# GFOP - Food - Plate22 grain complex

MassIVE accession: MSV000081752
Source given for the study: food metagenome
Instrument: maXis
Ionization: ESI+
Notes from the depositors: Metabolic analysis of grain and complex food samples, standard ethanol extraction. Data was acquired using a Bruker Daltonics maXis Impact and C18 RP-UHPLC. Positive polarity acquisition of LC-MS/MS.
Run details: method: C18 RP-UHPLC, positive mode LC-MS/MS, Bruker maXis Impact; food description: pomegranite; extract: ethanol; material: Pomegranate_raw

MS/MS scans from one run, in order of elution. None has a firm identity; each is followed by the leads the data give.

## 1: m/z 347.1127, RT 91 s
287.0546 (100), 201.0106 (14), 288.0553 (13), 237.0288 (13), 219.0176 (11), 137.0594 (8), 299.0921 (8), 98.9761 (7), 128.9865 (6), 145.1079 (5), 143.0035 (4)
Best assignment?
No confident formula. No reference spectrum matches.

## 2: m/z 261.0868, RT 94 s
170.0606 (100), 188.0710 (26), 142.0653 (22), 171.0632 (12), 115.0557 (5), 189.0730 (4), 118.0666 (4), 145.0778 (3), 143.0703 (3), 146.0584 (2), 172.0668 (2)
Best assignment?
[M+H]+ of C13H12N2O4; best candidate, uncertain: O=C(O)C1Cc2c([nH]c3ccccc23)C(C(=O)O)N1.
Peak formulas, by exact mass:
- 142.0653: C10H8N+
- 170.0606: C11H8NO+
- 188.0710: C11H10NO2+
Ranked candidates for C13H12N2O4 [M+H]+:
- O=C(O)C1Cc2c([nH]c3ccccc23)C(C(=O)O)N1, p=0.59
- not listed, p=0.41

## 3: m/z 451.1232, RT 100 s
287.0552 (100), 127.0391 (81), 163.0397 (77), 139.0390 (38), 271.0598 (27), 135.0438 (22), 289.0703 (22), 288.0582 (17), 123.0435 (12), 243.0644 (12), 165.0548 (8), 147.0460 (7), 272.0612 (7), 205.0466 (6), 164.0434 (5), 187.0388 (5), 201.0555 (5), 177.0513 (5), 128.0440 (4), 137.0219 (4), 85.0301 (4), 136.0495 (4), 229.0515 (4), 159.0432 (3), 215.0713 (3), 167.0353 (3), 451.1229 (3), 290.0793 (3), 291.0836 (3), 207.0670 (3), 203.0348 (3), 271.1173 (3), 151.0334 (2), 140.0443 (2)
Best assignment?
Likely formula C21H22O11 ([M+H]+, ion C21H23O11+). Likely class: Flavonoids.
Peak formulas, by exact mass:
- 123.0435: C7H7O2+
- 127.0391: C6H7O3+
- 135.0438: C8H7O2+
- 139.0390: C7H7O3+
- 163.0397: C9H7O3+
- 165.0548: C9H9O3+
- 187.0388: C11H7O3+
- 201.0555: C12H9O3+
- 243.0644: C14H11O4+
- 271.0598: C15H11O5+
- 287.0552: C15H11O6+
- 289.0703: C15H13O6+
- 451.1229: C21H23O11+ (precursor)
Ranked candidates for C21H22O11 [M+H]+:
- Astilbin, CC1OC(OC2C(=O)c3c(O)cc(O)cc3OC2c2ccc(O)c(O)c2)C(O)C(O)C1O, p=0.12
- OCC1OC(OC2=Cc3c(O)cc(O)cc3OC2c2ccc(O)c(O)c2)C(O)C(O)C1O, p=0.04
- not listed, p=0.84

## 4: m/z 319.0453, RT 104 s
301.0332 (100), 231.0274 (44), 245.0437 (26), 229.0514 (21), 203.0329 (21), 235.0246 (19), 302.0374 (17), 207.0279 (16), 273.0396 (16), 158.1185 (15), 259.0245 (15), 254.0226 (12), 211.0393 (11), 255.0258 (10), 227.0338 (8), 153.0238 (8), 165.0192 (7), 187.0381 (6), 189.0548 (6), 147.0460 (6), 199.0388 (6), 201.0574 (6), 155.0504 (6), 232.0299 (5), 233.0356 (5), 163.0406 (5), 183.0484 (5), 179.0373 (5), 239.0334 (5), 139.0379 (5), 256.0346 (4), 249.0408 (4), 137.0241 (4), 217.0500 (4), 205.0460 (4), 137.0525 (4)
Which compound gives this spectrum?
Mass differences fit CH2O2 to 273.0396, C2H4O2 to 259.0245. No confident formula. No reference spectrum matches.

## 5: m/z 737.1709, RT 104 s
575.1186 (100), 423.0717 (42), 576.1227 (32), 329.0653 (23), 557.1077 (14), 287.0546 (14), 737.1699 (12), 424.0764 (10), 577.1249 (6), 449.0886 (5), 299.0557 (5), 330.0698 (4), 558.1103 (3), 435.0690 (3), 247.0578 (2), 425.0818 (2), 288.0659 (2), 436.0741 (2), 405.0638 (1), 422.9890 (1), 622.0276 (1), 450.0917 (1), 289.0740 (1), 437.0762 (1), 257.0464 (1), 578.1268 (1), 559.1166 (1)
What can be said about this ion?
[M]+ of C36H33O17; a weak lead is OCC1OC(Oc2cc3c(O)cc(O)c(C4c5c(O)cc(O)cc5OC(c5ccc(O)c(O)c5)C4O)c3[o+]c2-c2ccc(O)c(O)c2)C(O)C(O)C1O or something close to it.
Peak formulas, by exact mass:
- 287.0546: C15H11O6+
- 299.0557: C16H11O6+
- 329.0653: C17H13O7+
- 423.0717: C22H15O9+
- 449.0886: C24H17O9+
- 557.1077: C30H21O11+
- 575.1186: C30H23O12+
- 737.1699: C36H33O17+ (precursor)
Ranked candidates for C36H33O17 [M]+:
- OCC1OC(Oc2cc3c(O)cc(O)c(C4c5c(O)cc(O)cc5OC(c5ccc(O)c(O)c5)C4O)c3[o+]c2-c2ccc(O)c(O)c2)C(O)C(O)C1O, p=0.54
- OCC1OC(OC2C(c3ccc(O)c(O)c3)Oc3cc(O)cc(O)c3C2c2c(O)cc(O)c3cc(O)c(-c4ccc(O)c(O)c4)[o+]c23)C(O)C(O)C1O (in silico), p=0.03
- not listed, p=0.43

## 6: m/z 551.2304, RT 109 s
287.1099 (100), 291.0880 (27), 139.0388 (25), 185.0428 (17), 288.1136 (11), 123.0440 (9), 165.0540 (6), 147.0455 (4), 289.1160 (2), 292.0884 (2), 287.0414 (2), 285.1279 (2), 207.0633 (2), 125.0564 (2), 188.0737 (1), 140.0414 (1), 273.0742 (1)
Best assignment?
Tentative composition C22H40NaO14+.
Peak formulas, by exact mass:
- 123.0440: C7H7O2+
- 139.0388: C7H7O3+
- 165.0540: C9H9O3+
- 185.0428: C6H10NaO5+
- 287.1099: C11H20NaO7+

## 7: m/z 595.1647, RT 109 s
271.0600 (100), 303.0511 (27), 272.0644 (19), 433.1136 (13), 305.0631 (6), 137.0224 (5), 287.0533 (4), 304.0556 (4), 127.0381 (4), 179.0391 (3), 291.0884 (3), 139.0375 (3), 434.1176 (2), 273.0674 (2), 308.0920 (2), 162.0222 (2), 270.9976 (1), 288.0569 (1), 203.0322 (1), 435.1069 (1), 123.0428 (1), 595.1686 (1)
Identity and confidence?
Mass differences fit C6H10O5 to 433.1136, C12H20O10 to 271.0600. No confident formula. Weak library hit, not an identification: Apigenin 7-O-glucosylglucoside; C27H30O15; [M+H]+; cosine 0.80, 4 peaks.

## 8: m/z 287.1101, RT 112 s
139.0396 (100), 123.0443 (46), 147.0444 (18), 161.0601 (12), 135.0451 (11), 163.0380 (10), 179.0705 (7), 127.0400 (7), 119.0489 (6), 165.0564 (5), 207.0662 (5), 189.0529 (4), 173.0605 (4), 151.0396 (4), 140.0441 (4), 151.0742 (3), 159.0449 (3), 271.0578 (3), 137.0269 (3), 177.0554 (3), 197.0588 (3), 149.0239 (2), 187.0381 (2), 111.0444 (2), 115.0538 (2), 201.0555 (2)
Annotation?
By mass alone: 123.0443 C7H7O2+. Ranked ion formulas (unconfirmed): C11H20NaO7+ 0.40. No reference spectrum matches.

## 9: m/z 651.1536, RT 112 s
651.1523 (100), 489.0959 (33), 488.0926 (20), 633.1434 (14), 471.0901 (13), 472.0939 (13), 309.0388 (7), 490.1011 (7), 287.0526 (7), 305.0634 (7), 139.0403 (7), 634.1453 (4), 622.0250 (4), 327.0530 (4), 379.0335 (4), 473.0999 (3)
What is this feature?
Likely formula C27H32O17 ([M+Na]+, ion C27H32NaO17+). This scan alone may not settle the call.
Peak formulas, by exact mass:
- 287.0526: C13H12NaO6+
- 305.0634: C13H14NaO7+
- 309.0388: C17H9O6+
- 327.0530: C8H16NaO12+
- 379.0335: C7H16NaO16+
- 471.0901: C21H20NaO11+
- 488.0926: C21H21NaO12+•
- 633.1434: C27H30NaO16+
- 651.1523: C27H32NaO17+ (precursor)

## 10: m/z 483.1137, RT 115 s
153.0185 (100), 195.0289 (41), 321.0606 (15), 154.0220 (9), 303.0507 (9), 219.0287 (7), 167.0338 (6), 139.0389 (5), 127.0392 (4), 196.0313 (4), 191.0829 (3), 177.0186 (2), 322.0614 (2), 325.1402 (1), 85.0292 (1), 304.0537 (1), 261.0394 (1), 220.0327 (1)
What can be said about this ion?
[M+H]+ of C21H22O13; a weak lead is O=C1c2c(O)cc(O)cc2OC(c2cc(O)c(O)c(OC3OC(CO)C(O)C(O)C3O)c2)C1O or something close to it. Likely class: Flavonoids.
Peak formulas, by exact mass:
- 127.0392: C6H7O3+
- 139.0389: C7H7O3+
- 153.0185: C7H5O4+
- 167.0338: C8H7O4+
- 195.0289: C9H7O5+
- 219.0287: C11H7O5+
- 303.0507: C15H11O7+
- 321.0606: C15H13O8+

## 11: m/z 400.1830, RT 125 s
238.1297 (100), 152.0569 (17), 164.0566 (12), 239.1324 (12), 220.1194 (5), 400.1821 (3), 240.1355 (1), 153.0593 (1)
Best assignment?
Tentative composition C16H26N5O7+.
Peak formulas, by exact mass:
- 152.0569: C5H6N5O+
- 164.0566: C6H6N5O+
- 220.1194: C10H14N5O+
- 238.1297: C10H16N5O2+
- 400.1821: C16H26N5O7+ (precursor)

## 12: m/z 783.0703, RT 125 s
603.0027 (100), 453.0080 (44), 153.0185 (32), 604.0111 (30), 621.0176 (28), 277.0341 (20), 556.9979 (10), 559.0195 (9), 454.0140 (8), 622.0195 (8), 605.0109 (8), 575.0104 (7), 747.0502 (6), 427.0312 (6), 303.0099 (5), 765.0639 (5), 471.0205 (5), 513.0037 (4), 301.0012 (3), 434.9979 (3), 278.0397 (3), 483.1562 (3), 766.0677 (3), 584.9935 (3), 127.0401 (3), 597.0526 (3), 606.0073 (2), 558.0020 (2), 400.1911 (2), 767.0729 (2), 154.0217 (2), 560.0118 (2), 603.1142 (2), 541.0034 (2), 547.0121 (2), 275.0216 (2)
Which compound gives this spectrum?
Tentative composition C34H23O22+. Likely class: Tannins.
Peak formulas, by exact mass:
- 153.0185: C7H5O4+
- 277.0341: C13H9O7+
- 427.0312: C20H11O11+
- 471.0205: C21H11O13+
- 559.0195: C20H15O19+
- 747.0502: C34H19O20+

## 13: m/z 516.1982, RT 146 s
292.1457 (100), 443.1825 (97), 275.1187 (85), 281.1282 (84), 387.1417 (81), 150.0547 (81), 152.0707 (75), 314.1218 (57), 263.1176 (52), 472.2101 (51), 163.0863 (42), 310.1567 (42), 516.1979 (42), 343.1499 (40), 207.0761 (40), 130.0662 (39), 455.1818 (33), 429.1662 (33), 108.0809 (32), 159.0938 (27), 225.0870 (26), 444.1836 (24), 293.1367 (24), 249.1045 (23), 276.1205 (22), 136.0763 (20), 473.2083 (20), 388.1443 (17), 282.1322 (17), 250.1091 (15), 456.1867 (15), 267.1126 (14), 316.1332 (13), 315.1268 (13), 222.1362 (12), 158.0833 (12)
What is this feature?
Likely formula C25H29N3O9 ([M+H]+, ion C25H30N3O9+).
Peak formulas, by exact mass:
- 108.0809: C7H10N+
- 130.0662: C9H8N+
- 136.0763: C8H10NO+
- 150.0547: C8H8NO2+
- 152.0707: C8H10NO2+
- 158.0833: C10H10N2+•
- 163.0863: C9H11N2O+
- 207.0761: C10H11N2O3+
- 222.1362: C12H18N2O2+•
- 225.0870: C10H13N2O4+
- 263.1176: C17H15N2O+
- 267.1126: C16H15N2O2+
- 275.1187: C18H15N2O+
- 281.1282: C17H17N2O2+
- 293.1367: C14H19N3O4+•
- 310.1567: C20H22O3+•
- 316.1332: C21H18NO2+
- 343.1499: C15H23N2O7+
- 387.1417: C16H23N2O9+
- 429.1662: C22H25N2O7+
- 443.1825: C23H27N2O7+
- 455.1818: C24H27N2O7+
- 472.2101: C24H30N3O7+
- 516.1979: C25H30N3O9+ (precursor)
Ranked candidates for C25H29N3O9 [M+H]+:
- Cc1ncc(COC2OC(CO)C(O)C(O)C2O)c(C2NC(C(=O)O)Cc3c2[nH]c2ccccc32)c1O (in silico), p=0.21
- not listed, p=0.79

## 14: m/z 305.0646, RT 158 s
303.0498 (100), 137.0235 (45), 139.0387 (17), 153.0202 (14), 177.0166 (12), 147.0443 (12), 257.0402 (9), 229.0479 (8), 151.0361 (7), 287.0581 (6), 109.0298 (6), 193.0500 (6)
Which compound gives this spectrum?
No confident formula. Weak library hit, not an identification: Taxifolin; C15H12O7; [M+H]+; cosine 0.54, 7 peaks.

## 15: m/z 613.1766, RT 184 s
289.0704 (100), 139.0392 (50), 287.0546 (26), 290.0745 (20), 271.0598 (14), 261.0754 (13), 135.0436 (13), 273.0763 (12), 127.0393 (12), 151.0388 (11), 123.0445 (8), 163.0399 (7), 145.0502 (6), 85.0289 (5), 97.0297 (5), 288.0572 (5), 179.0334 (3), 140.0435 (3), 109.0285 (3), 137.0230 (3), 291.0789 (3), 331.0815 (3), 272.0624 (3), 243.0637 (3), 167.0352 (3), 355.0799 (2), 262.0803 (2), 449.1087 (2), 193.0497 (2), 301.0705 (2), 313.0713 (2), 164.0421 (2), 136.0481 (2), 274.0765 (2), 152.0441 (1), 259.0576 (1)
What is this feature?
Likely formula C27H32O16 ([M+H]+, ion C27H33O16+).
Peak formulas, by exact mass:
- 85.0289: C4H5O2+
- 123.0445: C7H7O2+
- 127.0393: C6H7O3+
- 135.0436: C8H7O2+
- 139.0392: C7H7O3+
- 145.0502: C6H9O4+
- 151.0388: C8H7O3+
- 163.0399: C9H7O3+
- 261.0754: C14H13O5+
- 271.0598: C15H11O5+
- 273.0763: C15H13O5+
- 287.0546: C15H11O6+
- 289.0704: C15H13O6+
Ranked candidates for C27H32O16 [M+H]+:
- OCC1OC(OCC2OC(OC3=C(c4ccc(O)c(O)c4)OC4C=C(O)C=C(O)C4=C3)C(O)C(O)C2O)C(O)C(O)C1O, p=0.17
- OCC1OC(OC2C(OC3=Cc4c(O)cc(O)cc4OC3c3ccc(O)c(O)c3)OC(CO)C(O)C2O)C(O)C(O)C1O, p=0.08
- OCC1OC(OC2=Cc3c(cc(O)cc3OC3OC(CO)C(O)C(O)C3O)OC2c2ccc(O)c(O)c2)C(O)C(O)C1O, p=0.05
- not listed, p=0.70

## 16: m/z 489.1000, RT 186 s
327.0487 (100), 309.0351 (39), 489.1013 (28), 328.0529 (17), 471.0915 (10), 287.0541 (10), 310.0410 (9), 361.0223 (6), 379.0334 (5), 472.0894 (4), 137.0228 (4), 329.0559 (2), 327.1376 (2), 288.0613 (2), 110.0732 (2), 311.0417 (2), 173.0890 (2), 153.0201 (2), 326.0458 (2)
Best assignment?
Likely formula C21H22O12 ([M+Na]+, ion C21H22NaO12+). This scan alone may not settle the call.
Peak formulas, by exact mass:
- 327.0487: C15H12NaO7+
- 471.0915: C21H20NaO11+
- 489.1013: C21H22NaO12+ (precursor)
